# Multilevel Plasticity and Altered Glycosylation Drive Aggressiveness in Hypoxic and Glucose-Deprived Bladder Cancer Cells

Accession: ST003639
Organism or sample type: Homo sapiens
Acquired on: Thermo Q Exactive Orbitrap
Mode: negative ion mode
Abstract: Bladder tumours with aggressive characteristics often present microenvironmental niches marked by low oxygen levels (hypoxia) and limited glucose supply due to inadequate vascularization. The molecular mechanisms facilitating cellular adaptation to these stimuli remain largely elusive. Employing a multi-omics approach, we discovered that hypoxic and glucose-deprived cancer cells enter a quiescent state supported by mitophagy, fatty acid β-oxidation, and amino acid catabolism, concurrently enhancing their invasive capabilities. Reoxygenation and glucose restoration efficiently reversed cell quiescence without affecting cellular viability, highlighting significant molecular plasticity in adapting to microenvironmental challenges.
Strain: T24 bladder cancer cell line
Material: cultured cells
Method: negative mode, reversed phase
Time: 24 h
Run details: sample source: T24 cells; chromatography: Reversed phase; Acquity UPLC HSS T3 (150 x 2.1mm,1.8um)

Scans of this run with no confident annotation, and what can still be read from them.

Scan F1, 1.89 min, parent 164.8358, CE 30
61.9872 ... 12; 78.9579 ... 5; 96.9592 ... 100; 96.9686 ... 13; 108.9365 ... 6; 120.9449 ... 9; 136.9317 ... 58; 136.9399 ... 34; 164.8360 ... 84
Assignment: Likely inorganic or metal-containing ion. The spectrum may be mixed.

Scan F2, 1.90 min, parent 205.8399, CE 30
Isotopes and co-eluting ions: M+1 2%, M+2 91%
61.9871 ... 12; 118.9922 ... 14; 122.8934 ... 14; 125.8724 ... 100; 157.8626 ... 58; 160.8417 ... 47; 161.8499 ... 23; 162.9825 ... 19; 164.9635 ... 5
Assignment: Likely inorganic or metal-containing ion.

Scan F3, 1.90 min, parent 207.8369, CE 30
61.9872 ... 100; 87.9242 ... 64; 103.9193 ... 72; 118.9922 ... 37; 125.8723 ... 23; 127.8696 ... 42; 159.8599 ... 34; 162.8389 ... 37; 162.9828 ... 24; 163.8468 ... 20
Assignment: Likely inorganic or metal-containing ion. The spectrum may be mixed.

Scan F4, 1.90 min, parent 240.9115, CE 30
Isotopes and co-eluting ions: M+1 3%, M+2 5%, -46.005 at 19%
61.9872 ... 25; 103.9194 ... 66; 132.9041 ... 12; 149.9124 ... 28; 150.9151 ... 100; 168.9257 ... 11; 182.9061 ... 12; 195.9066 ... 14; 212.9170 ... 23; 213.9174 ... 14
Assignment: Likely inorganic or metal-containing ion.

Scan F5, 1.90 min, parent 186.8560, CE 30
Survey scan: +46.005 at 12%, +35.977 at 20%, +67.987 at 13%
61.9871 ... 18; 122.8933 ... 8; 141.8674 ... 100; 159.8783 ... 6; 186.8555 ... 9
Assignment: Likely inorganic or metal-containing ion.

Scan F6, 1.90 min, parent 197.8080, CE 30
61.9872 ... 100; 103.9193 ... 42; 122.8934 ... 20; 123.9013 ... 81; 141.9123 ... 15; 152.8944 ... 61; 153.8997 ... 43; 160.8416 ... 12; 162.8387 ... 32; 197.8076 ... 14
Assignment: Likely inorganic or metal-containing ion. The spectrum may be mixed.

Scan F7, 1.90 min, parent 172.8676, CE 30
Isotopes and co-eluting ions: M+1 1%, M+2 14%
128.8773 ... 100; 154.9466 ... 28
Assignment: Likely inorganic or metal-containing ion. This scan alone may not settle the call.

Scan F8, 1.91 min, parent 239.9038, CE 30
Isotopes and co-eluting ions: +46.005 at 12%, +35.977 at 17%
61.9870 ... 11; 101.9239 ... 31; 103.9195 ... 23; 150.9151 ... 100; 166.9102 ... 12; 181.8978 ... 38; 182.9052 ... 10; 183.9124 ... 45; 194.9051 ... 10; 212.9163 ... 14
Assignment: Likely inorganic or metal-containing ion.
